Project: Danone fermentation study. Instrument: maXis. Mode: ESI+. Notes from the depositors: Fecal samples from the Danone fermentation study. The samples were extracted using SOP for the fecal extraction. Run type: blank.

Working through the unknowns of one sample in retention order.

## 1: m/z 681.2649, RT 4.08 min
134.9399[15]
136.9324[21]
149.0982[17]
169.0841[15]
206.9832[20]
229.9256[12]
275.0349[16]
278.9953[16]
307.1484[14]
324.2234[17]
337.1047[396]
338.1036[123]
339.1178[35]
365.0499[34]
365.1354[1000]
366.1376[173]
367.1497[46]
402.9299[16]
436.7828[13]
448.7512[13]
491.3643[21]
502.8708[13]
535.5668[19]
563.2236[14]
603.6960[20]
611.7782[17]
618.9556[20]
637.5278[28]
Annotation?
Candidate ion formulas, none certain: C35H41N2O12+ (score 0.09, explains 68%).

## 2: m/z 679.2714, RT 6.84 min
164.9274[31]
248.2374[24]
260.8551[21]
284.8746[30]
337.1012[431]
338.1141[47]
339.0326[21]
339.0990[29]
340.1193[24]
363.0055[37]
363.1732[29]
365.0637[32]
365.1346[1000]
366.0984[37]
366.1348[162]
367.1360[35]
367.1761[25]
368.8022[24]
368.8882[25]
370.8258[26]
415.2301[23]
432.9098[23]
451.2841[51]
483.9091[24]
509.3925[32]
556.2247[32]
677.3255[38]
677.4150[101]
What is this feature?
Candidate ion formulas, none certain: C32H43N2O14+ (score 0.12, explains 74%).

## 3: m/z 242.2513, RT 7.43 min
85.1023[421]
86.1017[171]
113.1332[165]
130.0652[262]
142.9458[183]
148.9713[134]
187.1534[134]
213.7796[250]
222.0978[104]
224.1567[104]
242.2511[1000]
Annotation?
No annotation.

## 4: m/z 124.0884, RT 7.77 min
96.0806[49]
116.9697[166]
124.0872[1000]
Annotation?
Best ion formula, uncertain: C6H10N3+.

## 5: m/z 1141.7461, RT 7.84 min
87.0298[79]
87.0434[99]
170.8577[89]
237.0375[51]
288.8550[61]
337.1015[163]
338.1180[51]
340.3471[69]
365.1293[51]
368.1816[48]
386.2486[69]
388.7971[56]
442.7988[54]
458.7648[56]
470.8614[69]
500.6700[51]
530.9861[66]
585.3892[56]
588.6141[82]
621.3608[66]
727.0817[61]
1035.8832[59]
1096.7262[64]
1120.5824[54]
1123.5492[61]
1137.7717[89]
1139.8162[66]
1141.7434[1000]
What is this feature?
Mass differences fit CH3NO to 1096.7262. By mass alone: 87.0434 C4H7O2+.

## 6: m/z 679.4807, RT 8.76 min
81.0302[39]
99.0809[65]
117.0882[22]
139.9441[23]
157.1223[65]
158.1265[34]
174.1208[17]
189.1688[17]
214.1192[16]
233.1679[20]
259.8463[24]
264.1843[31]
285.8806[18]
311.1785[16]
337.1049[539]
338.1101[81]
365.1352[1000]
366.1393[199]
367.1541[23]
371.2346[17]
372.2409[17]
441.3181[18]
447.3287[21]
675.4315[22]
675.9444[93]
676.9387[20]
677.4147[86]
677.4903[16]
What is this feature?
By mass alone: 157.1223 C9H17O2+, 99.0809 C6H11O+.

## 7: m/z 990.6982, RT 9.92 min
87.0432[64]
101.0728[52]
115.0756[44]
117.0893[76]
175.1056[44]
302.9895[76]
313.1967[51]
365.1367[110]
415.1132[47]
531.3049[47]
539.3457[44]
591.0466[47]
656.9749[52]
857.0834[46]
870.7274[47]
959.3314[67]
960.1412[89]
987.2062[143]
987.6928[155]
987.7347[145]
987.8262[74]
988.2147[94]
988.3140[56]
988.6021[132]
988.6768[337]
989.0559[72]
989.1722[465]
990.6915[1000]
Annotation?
By mass alone: 115.0756 C6H11O2+, 87.0432 C4H7O2+.

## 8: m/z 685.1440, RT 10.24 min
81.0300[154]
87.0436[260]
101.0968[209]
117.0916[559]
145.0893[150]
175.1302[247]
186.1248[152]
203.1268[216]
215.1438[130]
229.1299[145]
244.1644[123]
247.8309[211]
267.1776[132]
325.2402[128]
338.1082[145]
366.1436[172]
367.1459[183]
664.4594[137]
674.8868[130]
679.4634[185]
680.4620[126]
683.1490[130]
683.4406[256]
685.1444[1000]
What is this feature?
By mass alone: 117.0916 C6H13O2+, 101.0968 C6H13O+, 87.0436 C4H7O2+.

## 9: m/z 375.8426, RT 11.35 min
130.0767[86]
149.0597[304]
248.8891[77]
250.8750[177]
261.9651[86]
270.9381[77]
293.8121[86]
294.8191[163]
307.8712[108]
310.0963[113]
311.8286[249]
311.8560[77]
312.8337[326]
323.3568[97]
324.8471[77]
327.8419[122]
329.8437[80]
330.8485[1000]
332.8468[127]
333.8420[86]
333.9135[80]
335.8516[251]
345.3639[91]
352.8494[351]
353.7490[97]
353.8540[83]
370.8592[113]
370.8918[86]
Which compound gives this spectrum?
Likely inorganic or metal-containing ion. (p = 0.65)
